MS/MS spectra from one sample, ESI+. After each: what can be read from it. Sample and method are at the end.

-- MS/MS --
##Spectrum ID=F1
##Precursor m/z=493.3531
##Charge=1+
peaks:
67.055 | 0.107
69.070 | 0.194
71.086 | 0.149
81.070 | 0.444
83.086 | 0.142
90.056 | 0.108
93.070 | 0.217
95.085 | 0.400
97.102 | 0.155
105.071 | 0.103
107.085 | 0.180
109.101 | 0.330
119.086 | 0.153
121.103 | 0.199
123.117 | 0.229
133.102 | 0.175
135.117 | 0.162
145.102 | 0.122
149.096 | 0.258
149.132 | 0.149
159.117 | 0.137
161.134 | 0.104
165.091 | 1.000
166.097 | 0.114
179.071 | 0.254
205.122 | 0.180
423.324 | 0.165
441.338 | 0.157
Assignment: Fragment formulas: 165.091 C10H13O2+, 95.085 C7H11+, 81.070 C6H9+. Likely formula C29H48O6 ([M+H]+, ion C29H49O6+). Likely class: Prenol lipids. Retention time: 318 s.

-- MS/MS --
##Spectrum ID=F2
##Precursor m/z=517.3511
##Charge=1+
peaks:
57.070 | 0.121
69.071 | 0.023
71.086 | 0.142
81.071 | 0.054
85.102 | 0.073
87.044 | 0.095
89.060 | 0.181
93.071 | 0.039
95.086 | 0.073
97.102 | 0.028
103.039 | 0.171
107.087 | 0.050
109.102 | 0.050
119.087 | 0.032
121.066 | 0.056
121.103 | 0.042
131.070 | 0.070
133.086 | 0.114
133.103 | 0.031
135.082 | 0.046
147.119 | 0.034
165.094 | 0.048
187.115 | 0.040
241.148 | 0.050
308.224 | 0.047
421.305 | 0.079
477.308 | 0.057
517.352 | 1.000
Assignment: Small ions: 103.039 C4H7O3+, 89.060 C4H9O2+, 71.086 C5H11+. Often a marker: 89.060 (polyethylene glycol unit); isomers are possible. Retention time: 325 s.

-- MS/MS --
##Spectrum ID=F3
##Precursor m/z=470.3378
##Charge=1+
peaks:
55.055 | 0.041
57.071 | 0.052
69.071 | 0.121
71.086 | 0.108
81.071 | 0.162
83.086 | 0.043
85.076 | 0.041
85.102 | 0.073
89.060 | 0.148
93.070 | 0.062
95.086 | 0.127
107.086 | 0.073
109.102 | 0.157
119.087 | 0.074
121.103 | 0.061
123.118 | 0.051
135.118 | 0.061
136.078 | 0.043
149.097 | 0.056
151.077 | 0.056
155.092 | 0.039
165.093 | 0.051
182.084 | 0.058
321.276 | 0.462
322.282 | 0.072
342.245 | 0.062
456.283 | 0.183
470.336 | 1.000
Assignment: Small ions: 109.102 C8H13+, 89.060 C4H9O2+, 81.071 C6H9+. Often a marker: 89.060 (polyethylene glycol unit); isomers are possible. Retention time: 340 s.

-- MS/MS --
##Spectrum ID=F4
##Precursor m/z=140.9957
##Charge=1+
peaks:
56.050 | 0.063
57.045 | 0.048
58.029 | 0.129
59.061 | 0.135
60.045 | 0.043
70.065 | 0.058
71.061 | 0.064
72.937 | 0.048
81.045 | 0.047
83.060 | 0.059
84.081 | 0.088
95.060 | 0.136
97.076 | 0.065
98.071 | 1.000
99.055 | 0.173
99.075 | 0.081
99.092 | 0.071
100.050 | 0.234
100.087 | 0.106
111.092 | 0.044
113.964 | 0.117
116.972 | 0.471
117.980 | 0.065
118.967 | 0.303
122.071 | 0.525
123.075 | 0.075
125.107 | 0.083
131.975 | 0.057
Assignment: No annotation. Retention time: 417 s.

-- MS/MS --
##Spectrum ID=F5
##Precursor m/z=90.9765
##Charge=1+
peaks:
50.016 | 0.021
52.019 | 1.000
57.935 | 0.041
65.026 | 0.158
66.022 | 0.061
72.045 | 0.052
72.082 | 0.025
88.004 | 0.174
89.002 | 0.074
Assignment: Unknown. Retention time: 421 s.

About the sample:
Species: Mus musculus
Instrument: Q-Exactive
Preparation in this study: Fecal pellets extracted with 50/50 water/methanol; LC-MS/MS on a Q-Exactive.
Setting: On counter
Cage: 11
Genotype: LDLR knockout
Dose: 4 weeks
Treatment: room air control
Material: feces
Latitude and longitude as deposited: 32.84 N, 117.26 W
Extract: 50/50 water/methanol
Time: collection 2
Medium: high-fat diet
Data set: Mouse Fecal Metabolites
MassIVE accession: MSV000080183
